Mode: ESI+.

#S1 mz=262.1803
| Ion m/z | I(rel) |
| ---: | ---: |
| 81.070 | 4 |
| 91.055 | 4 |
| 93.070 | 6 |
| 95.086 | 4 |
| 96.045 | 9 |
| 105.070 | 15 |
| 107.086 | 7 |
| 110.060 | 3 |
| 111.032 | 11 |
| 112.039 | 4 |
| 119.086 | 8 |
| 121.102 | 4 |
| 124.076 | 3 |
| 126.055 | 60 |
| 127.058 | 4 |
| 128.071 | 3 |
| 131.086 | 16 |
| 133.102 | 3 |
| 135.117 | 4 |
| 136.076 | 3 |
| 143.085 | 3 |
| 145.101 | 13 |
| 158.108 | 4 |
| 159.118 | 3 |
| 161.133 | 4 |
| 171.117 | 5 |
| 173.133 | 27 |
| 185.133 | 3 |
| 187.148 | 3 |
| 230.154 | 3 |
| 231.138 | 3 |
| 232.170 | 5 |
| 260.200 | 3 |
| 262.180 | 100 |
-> Likely formula C16H23NO2 ([M+H]+, ion C16H24NO2+). (p = 0.82). Retention time: 8.8 min.
Peak assignments: 262.180 = C16H24NO2+ precursor | 232.170 = C15H22NO+ (CH2O lost) | 231.138 = C15H19O2+ (CH5N lost) | 230.154 = C15H20NO+ (CH4O lost) | 187.148 = C14H19+ (C2H5NO2 lost) | 185.133 = C14H17+ (C2H7NO2 lost) | 173.133 = C13H17+ (C3H7NO2 lost) | 171.117 = C13H15+ (C3H9NO2 lost) | 161.133 = C12H17+ | 159.118 = C12H15+ | 145.101 = C11H13+ | 143.085 = C11H11+ | 136.076 = C8H10NO+ | 133.102 = C10H13+ | 131.086 = C10H11+ | 128.071 = C6H10NO2+ | 126.055 = C6H8NO2+ | 124.076 = C7H10NO+ | 119.086 = C9H11+ | 112.039 = C5H6NO2+ | 111.032 = C5H5NO2+• | 110.060 = C6H8NO+ | 107.086 = C8H11+ | 105.070 = C8H9+ | 96.045 = C5H6NO+ | 95.086 = C7H11+ | 93.070 = C7H9+ | 91.055 = C7H7+ | 81.070 = C6H9+

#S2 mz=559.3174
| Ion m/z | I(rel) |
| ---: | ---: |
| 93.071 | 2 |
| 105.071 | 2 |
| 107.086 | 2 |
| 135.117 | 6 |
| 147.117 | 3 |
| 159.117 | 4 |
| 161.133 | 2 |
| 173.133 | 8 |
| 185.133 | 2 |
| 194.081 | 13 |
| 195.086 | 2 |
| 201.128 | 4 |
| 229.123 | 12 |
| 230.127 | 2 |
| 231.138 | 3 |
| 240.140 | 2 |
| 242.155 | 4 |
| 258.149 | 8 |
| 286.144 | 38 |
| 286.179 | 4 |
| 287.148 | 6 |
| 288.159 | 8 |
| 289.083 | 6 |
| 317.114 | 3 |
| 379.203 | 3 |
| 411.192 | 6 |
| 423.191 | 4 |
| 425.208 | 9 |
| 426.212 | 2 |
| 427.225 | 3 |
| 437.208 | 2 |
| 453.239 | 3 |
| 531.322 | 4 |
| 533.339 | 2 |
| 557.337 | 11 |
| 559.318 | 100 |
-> By mass alone: 173.133 C13H17+, 159.117 C12H15+, 147.117 C11H15+, 107.086 C8H11+. No formula scored well. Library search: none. Retention time: 8.8 min.

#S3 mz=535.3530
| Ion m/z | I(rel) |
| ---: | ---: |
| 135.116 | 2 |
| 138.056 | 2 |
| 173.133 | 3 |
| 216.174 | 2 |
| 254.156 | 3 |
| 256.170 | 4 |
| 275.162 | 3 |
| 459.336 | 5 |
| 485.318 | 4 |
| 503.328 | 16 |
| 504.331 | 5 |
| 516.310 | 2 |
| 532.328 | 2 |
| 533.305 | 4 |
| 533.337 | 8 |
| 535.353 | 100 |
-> Likely formula C33H46N2O4 ([M+H]+, ion C33H47N2O4+). (p = 0.83). Retention time: 8.8 min.
Peak assignments: 535.353 = C33H47N2O4+ precursor | 503.328 = C32H43N2O3+ (CH4O lost) | 485.318 = C32H41N2O2+ (CH6O2 lost) | 459.336 = C31H43N2O+ (C2H4O3 lost) | 256.170 = C17H22NO+ | 216.174 = C15H22N+ | 173.133 = C13H17+

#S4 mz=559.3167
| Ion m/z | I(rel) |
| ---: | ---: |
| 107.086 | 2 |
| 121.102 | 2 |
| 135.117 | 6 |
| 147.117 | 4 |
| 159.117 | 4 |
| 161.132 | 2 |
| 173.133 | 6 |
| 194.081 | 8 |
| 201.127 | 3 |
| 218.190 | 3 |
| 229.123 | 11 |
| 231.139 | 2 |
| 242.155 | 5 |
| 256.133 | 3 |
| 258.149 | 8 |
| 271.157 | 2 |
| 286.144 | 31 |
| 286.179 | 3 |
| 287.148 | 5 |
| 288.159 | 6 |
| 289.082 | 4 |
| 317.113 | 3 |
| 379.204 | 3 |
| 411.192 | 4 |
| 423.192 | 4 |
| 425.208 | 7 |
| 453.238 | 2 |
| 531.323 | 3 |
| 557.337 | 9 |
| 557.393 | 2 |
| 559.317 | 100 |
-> By mass alone: 173.133 C13H17+, 161.132 C12H17+, 159.117 C12H15+, 147.117 C11H15+, 107.086 C8H11+. No formula scored well. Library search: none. Retention time: 8.8 min.

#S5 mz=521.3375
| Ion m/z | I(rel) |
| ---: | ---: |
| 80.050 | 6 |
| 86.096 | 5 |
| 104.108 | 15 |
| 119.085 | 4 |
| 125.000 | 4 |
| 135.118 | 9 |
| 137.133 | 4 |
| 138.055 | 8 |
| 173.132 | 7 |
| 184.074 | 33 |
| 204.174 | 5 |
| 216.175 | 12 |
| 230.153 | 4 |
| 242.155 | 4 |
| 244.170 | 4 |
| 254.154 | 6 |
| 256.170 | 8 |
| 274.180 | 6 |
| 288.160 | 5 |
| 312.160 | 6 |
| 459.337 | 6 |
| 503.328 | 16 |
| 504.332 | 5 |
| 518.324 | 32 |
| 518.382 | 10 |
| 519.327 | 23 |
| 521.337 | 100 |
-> Precursor loses H2O to 503.328. By mass alone: 173.132 C13H17+, 138.055 C7H8NO2+, 137.133 C10H17+, 119.085 C9H11+, 104.108 C5H14NO+, 86.096 C5H12N+, 80.050 C5H6N+. No formula scored well. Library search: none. Retention time: 8.8 min.

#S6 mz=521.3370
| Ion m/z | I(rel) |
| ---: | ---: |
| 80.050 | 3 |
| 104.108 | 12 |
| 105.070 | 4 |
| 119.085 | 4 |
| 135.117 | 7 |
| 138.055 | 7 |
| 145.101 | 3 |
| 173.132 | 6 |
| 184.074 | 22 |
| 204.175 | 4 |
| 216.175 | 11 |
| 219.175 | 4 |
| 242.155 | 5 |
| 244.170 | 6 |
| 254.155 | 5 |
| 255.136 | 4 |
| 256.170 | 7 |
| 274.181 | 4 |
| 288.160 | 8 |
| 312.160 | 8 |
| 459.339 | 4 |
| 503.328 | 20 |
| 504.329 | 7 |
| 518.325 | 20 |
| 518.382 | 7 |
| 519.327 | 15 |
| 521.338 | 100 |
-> Precursor loses H2O to 503.328. By mass alone: 173.132 C13H17+, 145.101 C11H13+, 138.055 C7H8NO2+, 119.085 C9H11+, 105.070 C8H9+, 104.108 C5H14NO+, 80.050 C5H6N+. No formula scored well. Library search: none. Retention time: 8.9 min.

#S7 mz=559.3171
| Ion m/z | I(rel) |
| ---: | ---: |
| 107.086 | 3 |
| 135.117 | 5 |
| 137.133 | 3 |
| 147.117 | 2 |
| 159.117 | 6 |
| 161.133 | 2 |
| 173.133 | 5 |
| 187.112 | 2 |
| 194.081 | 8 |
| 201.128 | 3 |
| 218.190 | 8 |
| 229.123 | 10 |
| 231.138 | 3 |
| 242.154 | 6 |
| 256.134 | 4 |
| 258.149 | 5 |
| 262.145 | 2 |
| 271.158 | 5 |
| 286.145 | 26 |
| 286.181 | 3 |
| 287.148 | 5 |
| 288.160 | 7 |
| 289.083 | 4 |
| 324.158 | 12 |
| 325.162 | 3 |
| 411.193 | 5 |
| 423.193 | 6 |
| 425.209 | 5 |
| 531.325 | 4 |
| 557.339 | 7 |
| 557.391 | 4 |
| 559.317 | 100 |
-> By mass alone: 173.133 C13H17+, 161.133 C12H17+, 159.117 C12H15+, 147.117 C11H15+, 137.133 C10H17+, 107.086 C8H11+. No formula scored well. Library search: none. Retention time: 8.9 min.

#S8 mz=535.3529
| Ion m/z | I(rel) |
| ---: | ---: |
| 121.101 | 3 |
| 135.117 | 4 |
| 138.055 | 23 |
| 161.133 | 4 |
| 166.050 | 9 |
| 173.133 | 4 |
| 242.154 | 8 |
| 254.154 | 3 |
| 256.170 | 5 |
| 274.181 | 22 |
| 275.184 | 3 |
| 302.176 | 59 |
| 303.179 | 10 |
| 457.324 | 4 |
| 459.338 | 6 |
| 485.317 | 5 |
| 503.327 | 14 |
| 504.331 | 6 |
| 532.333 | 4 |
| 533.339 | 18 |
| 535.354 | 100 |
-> Likely formula C33H46N2O4 ([M+H]+, ion C33H47N2O4+). (p = 0.83). Retention time: 8.9 min.
Peak assignments: 535.354 = C33H47N2O4+ precursor | 503.327 = C32H43N2O3+ (CH4O lost) | 485.317 = C32H41N2O2+ (CH6O2 lost) | 459.338 = C31H43N2O+ (C2H4O3 lost) | 302.176 = C18H24NO3+ | 274.181 = C17H24NO2+ | 256.170 = C17H22NO+ | 254.154 = C17H20NO+ | 242.154 = C16H20NO+ | 173.133 = C13H17+ | 166.050 = C8H8NO3+ | 161.133 = C12H17+ | 138.055 = C7H8NO2+

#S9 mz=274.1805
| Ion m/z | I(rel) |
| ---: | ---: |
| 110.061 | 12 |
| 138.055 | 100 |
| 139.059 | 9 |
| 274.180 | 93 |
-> Ion formula probably C17H24NO2+. (p = 0.61). Retention time: 8.9 min.
Peak assignments: 274.180 = C17H24NO2+ precursor | 138.055 = C7H8NO2+ | 110.061 = C6H8NO+

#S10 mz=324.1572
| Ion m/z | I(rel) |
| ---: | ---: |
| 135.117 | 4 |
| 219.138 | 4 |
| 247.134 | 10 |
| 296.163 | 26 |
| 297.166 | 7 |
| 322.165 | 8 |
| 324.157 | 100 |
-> Ion formula probably C18H23NNaO3+. Another ion of the same compound would help confirm this. (p = 0.76). Retention time: 8.9 min.
Peak assignments: 324.157 = C18H23NNaO3+ precursor | 296.163 = C17H23NNaO2+ (CO lost) | 247.134 = C15H19O3+ (C3H4NNa lost) | 219.138 = C14H19O2+

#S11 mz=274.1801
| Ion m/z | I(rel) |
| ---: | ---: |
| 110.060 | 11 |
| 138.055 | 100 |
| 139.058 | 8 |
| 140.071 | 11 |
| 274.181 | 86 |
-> Ion formula probably C17H24NO2+. (p = 0.61). Retention time: 8.9 min.
Peak assignments: 274.181 = C17H24NO2+ precursor | 140.071 = C7H10NO2+ | 138.055 = C7H8NO2+ | 110.060 = C6H8NO+

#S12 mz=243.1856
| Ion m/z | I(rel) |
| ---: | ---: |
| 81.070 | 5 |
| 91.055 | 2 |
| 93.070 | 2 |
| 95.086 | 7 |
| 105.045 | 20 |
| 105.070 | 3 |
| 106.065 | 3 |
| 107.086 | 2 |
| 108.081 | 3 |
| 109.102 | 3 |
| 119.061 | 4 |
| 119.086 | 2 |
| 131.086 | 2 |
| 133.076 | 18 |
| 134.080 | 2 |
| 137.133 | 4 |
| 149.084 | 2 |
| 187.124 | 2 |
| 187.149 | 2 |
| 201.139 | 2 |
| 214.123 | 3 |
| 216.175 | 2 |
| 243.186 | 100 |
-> Likely formula C16H22N2 ([M+H]+, ion C16H23N2+). (p = 0.77). Retention time: 9.0 min.
Peak assignments: 243.186 = C16H23N2+ precursor | 216.175 = C15H22N+ (HCN lost) | 201.139 = C13H17N2+ (C3H6 lost) | 137.133 = C10H17+ | 133.076 = C8H9N2+ | 131.086 = C10H11+ | 119.086 = C9H11+ | 119.061 = C7H7N2+ | 109.102 = C8H13+ | 108.081 = C7H10N+ | 107.086 = C8H11+ | 106.065 = C7H8N+ | 105.070 = C8H9+ | 105.045 = C6H5N2+ | 95.086 = C7H11+ | 93.070 = C7H9+ | 91.055 = C7H7+ | 81.070 = C6H9+

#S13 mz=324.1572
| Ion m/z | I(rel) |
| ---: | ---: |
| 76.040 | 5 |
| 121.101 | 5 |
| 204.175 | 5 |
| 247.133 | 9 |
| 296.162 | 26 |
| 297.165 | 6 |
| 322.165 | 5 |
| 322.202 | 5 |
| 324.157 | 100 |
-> Likely formula C18H23NO3 ([M+Na]+, ion C18H23NNaO3+). Another ion of the same compound would help confirm this. (p = 0.75). Retention time: 9.0 min.
Peak assignments: 324.157 = C18H23NNaO3+ precursor | 296.162 = C17H23NNaO2+ (CO lost) | 247.133 = C15H19O3+ (C3H4NNa lost) | 204.175 = C14H22N+ | 76.040 = C2H6NO2+

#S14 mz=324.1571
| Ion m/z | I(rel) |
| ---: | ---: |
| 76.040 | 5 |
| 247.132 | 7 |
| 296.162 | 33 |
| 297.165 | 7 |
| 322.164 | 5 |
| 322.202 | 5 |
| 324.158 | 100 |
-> Likely formula C18H23NO3 ([M+Na]+, ion C18H23NNaO3+). Another ion of the same compound would help confirm this. (p = 0.70). Retention time: 9.0 min.
Peak assignments: 324.158 = C18H23NNaO3+ precursor | 296.162 = C17H23NNaO2+ (CO lost) | 247.132 = C15H19O3+ (C3H4NNa lost) | 76.040 = C2H6NO2+

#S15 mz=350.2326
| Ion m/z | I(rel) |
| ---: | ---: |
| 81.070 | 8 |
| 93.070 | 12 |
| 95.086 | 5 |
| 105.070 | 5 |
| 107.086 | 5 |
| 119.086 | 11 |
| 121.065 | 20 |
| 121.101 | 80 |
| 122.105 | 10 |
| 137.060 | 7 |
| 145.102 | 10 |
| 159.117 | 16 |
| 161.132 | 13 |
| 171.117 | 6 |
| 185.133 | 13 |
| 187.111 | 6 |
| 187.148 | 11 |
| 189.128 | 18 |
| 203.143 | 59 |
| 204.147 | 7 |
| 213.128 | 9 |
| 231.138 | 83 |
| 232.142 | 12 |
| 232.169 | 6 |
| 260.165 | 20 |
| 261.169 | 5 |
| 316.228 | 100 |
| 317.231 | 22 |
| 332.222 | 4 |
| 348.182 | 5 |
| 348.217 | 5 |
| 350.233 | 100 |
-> Ion formula C20H32NO4+; adduct and structure open. (p = 0.99). Retention time: 9.0 min.
Peak assignments: 350.233 = C20H32NO4+ precursor | 332.222 = C20H30NO3+ (H2O lost) | 260.165 = C16H22NO2+ (C4H10O2 lost) | 232.169 = C15H22NO+ | 231.138 = C15H19O2+ | 203.143 = C14H19O+ | 189.128 = C13H17O+ | 187.148 = C14H19+ | 187.111 = C13H15O+ | 185.133 = C14H17+ | 171.117 = C13H15+ | 161.132 = C12H17+ | 159.117 = C12H15+ | 145.102 = C11H13+ | 137.060 = C8H9O2+ | 121.065 = C8H9O+ | 119.086 = C9H11+ | 107.086 = C8H11+ | 105.070 = C8H9+ | 95.086 = C7H11+ | 93.070 = C7H9+ | 81.070 = C6H9+

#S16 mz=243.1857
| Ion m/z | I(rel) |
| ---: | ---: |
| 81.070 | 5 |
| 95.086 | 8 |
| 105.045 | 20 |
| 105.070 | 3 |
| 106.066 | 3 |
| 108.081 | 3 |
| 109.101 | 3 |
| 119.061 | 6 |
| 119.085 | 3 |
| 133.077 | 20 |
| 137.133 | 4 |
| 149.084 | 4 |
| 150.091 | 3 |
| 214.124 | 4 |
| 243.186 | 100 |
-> Likely formula C16H22N2 ([M+H]+, ion C16H23N2+). (p = 0.76). Retention time: 9.0 min.
Peak assignments: 243.186 = C16H23N2+ precursor | 137.133 = C10H17+ | 133.077 = C8H9N2+ | 119.085 = C9H11+ | 119.061 = C7H7N2+ | 109.101 = C8H13+ | 108.081 = C7H10N+ | 106.066 = C7H8N+ | 105.070 = C8H9+ | 105.045 = C6H5N2+ | 95.086 = C7H11+ | 81.070 = C6H9+

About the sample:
Organism or sample type: Dysidea (sponge)
Extract: dichloromethane-methanol (1:1)
Material: frozen sponge tissue
Setting: Solomon Islands
Method: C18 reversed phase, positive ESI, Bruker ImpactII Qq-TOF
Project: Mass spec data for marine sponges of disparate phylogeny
